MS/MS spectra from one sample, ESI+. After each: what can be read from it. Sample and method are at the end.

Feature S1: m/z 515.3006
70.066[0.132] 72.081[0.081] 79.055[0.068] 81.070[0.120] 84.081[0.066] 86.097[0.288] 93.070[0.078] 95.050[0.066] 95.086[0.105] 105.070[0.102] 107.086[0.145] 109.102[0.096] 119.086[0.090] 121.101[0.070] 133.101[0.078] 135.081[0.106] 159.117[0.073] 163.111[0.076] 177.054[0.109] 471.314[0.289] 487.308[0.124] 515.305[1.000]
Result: Precursor loses CO to 487.308. Fragments with one fitting formula: 159.117 C12H15+, 135.081 C9H11O+, 133.101 C10H13+, 121.101 C9H13+, 119.086 C9H11+, 109.102 C8H13+, 107.086 C8H11+, 105.070 C8H9+, 95.086 C7H11+, 95.050 C6H7O+, 93.070 C7H9+, 86.097 C5H12N+, 84.081 C5H10N+, 81.070 C6H9+, 79.055 C6H7+, 72.081 C4H10N+. Possible markers: 86.097 (leucine or isoleucine immonium), 84.081 (lysine or pipecolate immonium). No confident formula. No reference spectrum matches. Retention time: 9.8 min.

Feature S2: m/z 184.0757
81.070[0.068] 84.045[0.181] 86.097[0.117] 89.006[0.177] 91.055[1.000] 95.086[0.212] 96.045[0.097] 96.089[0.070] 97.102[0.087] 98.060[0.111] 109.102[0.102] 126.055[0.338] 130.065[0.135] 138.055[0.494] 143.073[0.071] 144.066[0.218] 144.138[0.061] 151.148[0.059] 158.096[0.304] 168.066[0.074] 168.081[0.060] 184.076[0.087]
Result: Likely formula C12H9NO ([M+H]+, ion C12H10NO+). Some main peaks are unassigned, so the spectrum may be mixed. Retention time: 9.9 min.

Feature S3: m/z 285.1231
81.070[0.110][C6H9+] 91.055[0.083][C7H7+ (C9H10N2O3 lost)] 95.086[0.110][C7H11+ (C9H6N2O3 lost)] 105.070[0.103][C8H9+ (C8H8N2O3 lost)] 119.086[0.094][C9H11+ (C7H6N2O3 lost)] 145.101[0.093][C11H13+ (C5H4N2O3 lost)] 157.101[0.085][C12H13+ (C4H4N2O3 lost)] 169.076[0.123][C11H9N2+ (C5H8O3 lost)] 199.148[0.106] 207.091[0.080][C14H11N2+ (C2H6O3 lost)] 224.111[0.122] 225.103[0.274][C14H13N2O+ (C2H4O2 lost)] 225.139[0.151] 226.110[0.120][C14H14N2O+•] 226.142[1.000] 239.118[0.171][C15H15N2O+ (CH2O2 lost)] 241.133[0.110][C15H17N2O+ (CO2 lost)] 243.113[0.334][C14H15N2O2+ (C2H2O lost)] 252.089[0.106][C15H12N2O2+•] 267.113[0.592][C16H15N2O2+ (H2O lost)] 271.108[0.293][C15H15N2O3+ (CH2 lost)] 285.123[0.441][precursor]
Result: Likely formula C16H16N2O3 ([M+H]+, ion C16H17N2O3+). Retention time: 10.1 min.

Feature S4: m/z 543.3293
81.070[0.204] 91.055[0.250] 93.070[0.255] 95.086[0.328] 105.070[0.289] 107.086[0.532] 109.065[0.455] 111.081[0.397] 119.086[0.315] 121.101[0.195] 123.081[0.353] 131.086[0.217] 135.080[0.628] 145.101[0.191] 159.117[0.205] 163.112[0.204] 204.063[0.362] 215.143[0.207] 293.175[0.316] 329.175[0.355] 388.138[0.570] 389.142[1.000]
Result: Fragments with one fitting formula: 163.112 C11H15O+, 159.117 C12H15+, 145.101 C11H13+, 135.080 C9H11O+, 131.086 C10H11+, 123.081 C8H11O+, 121.101 C9H13+, 119.086 C9H11+, 111.081 C7H11O+, 109.065 C7H9O+, 107.086 C8H11+, 105.070 C8H9+, 95.086 C7H11+, 93.070 C7H9+, 91.055 C7H7+, 81.070 C6H9+. Possible markers: 91.055 (benzyl or tropylium). No confident formula. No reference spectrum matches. Retention time: 10.3 min.

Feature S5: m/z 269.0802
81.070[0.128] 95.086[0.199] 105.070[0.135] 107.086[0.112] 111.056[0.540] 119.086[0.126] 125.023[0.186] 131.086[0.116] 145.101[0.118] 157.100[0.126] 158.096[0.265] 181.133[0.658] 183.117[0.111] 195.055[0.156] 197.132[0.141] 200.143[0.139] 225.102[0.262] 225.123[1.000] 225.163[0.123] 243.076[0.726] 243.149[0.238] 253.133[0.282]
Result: Fragments with one fitting formula: 145.101 C11H13+, 131.086 C10H11+, 125.023 C6H5O3+, 119.086 C9H11+, 111.056 C5H7N2O+, 107.086 C8H11+, 105.070 C8H9+, 95.086 C7H11+, 81.070 C6H9+. No confident formula. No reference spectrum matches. Retention time: 10.4 min.

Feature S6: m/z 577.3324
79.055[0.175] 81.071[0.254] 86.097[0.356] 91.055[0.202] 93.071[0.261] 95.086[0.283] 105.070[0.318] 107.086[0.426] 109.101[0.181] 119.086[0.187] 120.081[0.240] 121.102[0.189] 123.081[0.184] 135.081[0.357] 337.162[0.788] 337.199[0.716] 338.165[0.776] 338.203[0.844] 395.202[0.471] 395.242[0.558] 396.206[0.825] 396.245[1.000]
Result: Fragments with one fitting formula: 135.081 C9H11O+, 123.081 C8H11O+, 121.102 C9H13+, 120.081 C8H10N+, 119.086 C9H11+, 109.101 C8H13+, 107.086 C8H11+, 105.070 C8H9+, 95.086 C7H11+, 93.071 C7H9+, 91.055 C7H7+, 86.097 C5H12N+, 81.071 C6H9+, 79.055 C6H7+. Possible markers: 120.081 (phenylalanine immonium), 91.055 (benzyl or tropylium), 86.097 (leucine or isoleucine immonium). No confident formula. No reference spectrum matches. Retention time: 10.5 min.

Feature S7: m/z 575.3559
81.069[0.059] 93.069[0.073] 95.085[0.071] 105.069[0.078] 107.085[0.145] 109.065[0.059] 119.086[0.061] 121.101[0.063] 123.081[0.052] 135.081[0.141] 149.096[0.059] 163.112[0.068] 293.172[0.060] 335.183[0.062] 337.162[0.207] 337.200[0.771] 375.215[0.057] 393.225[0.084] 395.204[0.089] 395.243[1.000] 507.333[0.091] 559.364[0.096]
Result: Fragments with one fitting formula: 163.112 C11H15O+, 149.096 C10H13O+, 135.081 C9H11O+, 123.081 C8H11O+, 121.101 C9H13+, 119.086 C9H11+, 109.065 C7H9O+. Formula candidates: C31H52NaO8+, score 0.23. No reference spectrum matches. Retention time: 10.6 min.

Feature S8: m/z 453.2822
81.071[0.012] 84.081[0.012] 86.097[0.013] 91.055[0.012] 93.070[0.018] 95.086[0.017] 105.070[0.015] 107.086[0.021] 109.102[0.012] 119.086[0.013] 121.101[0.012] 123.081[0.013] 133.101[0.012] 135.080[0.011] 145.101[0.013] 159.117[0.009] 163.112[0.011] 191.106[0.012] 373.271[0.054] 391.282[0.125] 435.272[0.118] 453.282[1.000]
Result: Precursor loses H2O to 435.272. Fragments with one fitting formula: 159.117 C12H15+, 145.101 C11H13+, 135.080 C9H11O+, 133.101 C10H13+, 123.081 C8H11O+, 121.101 C9H13+, 119.086 C9H11+, 109.102 C8H13+, 107.086 C8H11+, 105.070 C8H9+, 95.086 C7H11+, 93.070 C7H9+, 91.055 C7H7+, 86.097 C5H12N+, 84.081 C5H10N+, 81.071 C6H9+. Formula candidates: C20H41N2O9+, score 0.12. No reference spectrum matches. Retention time: 10.6 min.

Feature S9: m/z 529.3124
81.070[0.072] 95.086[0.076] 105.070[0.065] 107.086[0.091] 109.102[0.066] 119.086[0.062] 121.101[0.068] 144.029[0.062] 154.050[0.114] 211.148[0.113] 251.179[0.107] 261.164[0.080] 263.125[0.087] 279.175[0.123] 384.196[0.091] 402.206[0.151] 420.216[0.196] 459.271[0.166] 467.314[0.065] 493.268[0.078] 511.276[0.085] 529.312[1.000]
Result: Fragments with one fitting formula: 154.050 C7H8NO3+, 121.101 C9H13+, 119.086 C9H11+, 109.102 C8H13+, 107.086 C8H11+, 105.070 C8H9+, 95.086 C7H11+, 81.070 C6H9+. Formula candidates: C26H45N2O9+, score 0.22; C27H49N2O4S2+, score 0.12. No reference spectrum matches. Retention time: 10.7 min.

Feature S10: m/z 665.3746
81.071[0.083][C6H9+] 86.097[0.069][C5H12N+] 93.071[0.085][C7H9+] 105.071[0.067][C8H9+] 107.086[0.095][C8H11+] 119.086[0.073][C9H11+] 182.082[0.086][C9H12NO3+] 335.182[0.121] 344.183[0.436][C18H27NNaO4+] 345.186[0.641][C24H25O2+] 346.194[0.458][C24H26O2+•] 347.219[0.472] 351.215[0.069][C18H32NaO5+] 393.225[0.085][C20H34NaO6+] 405.263[0.190] 409.219[0.841][C20H34NaO7+] 425.252[0.127][C21H38NaO7+] 467.262[1.000][C23H40NaO8+ (C13H14N2 lost)] 483.292[0.219][C24H44NaO8+ (C12H10N2 lost)] 485.211[0.112] 561.337[0.119] 649.395[0.219]
Result: [2M+Na]+ of C18H27NO4; a weak lead is CFA-L-isoleucine, CCC1C=C(C(=O)NC(C(=O)O)C(C)CC)C2CCC(=O)C2C1 or something close to it. Another ion of the same compound would help confirm this. Retention time: 10.7 min.

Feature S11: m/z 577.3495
91.055[0.241][C7H7+] 93.070[0.257][C7H9+] 95.050[0.213][C6H7O+] 95.086[0.259][C7H11+] 105.070[0.279][C8H9+] 107.086[0.906][C8H11+] 109.065[0.243][C7H9O+] 109.101[0.176][C8H13+] 119.086[0.230][C9H11+] 121.101[0.179][C9H13+] 131.086[0.180][C10H11+] 133.101[0.218][C10H13+] 135.080[1.000][C9H11O+] 151.073[0.189][C7H12NaO2+] 189.127[0.225][C13H17O+] 233.115[0.176][C12H18NaO3+] 277.141[0.269][C14H22NaO4+] 291.156[0.393][C15H24NaO4+] 319.188[0.304][C17H28NaO4+] 377.230[0.690][C20H34NaO5+] 491.298[0.183] 533.344[0.178]
Result: Ion formula probably C34H50NaO6+. Another ion of the same compound would help confirm this. Retention time: 11.0 min.

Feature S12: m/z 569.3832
81.070[0.420][C6H9+] 83.050[0.349][C5H7O+] 91.055[0.307][C7H7+] 93.070[0.428][C7H9+] 95.050[0.366][C6H7O+] 95.086[0.581][C7H11+] 105.070[0.426][C8H9+] 107.086[1.000][C8H11+] 109.065[0.462][C7H9O+] 109.101[0.479][C8H13+] 113.060[0.347][C6H9O2+] 119.086[0.498][C9H11+] 121.101[0.399][C9H13+] 123.081[0.384][C8H11O+] 133.101[0.375][C10H13+] 135.081[0.910][C9H11O+] 137.096[0.309][C9H13O+] 145.101[0.286][C11H13+] 149.096[0.263][C10H13O+] 159.117[0.285][C12H15+] 161.096[0.257][C11H13O+] 163.112[0.696][C11H15O+]
Result: Ion formula probably C35H53O6+. Retention time: 11.1 min.

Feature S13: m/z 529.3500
81.070[0.131][C6H9+] 93.070[0.100][C7H9+] 95.086[0.135][C7H11+] 107.086[0.261][C8H11+] 109.065[0.189][C7H9O+] 111.081[0.105][C7H11O+] 121.101[0.204][C9H13+] 125.096[0.158][C8H13O+] 135.080[0.278][C9H11O+] 139.112[0.462][C9H15O+] 158.096[0.293] 160.076[0.127] 167.107[0.146][C10H15O2+] 182.081[0.364] 185.117[0.744][C10H17O3+] 226.122[0.101] 321.160[0.089] 339.170[0.391] 349.154[0.111] 367.165[1.000] 511.342[0.121][C32H47O5+ (H2O lost)] 529.357[0.248][precursor]
Result: Ion formula C32H49O6+; adduct and structure open. Retention time: 11.1 min.

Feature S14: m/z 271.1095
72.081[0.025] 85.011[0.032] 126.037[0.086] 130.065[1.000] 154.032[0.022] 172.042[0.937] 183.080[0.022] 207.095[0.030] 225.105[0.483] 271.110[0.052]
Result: Precursor loses CH2O2 to 225.105. Fragments with one fitting formula: 130.065 C9H8N+. Possible markers: 130.065 (indole methylene). No confident formula. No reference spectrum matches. Retention time: 11.1 min.

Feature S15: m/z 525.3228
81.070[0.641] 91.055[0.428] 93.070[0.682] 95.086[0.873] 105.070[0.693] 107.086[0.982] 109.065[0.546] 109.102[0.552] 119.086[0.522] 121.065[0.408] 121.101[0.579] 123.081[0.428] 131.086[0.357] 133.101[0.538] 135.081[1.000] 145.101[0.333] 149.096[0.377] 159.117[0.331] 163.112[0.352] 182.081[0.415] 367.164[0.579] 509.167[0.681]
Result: Fragments with one fitting formula: 163.112 C11H15O+, 159.117 C12H15+, 149.096 C10H13O+, 145.101 C11H13+, 135.081 C9H11O+, 133.101 C10H13+, 131.086 C10H11+, 123.081 C8H11O+, 121.101 C9H13+, 121.065 C8H9O+, 119.086 C9H11+, 109.102 C8H13+, 109.065 C7H9O+, 107.086 C8H11+, 105.070 C8H9+, 95.086 C7H11+, 93.070 C7H9+, 91.055 C7H7+, 81.070 C6H9+. Possible markers: 91.055 (benzyl or tropylium). No confident formula. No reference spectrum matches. Retention time: 11.2 min.

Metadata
Source: Streptomyces scabies
Acquired on: Q Exactive
Genotype: knockout
Extract: methanol
Medium: MYM
Study: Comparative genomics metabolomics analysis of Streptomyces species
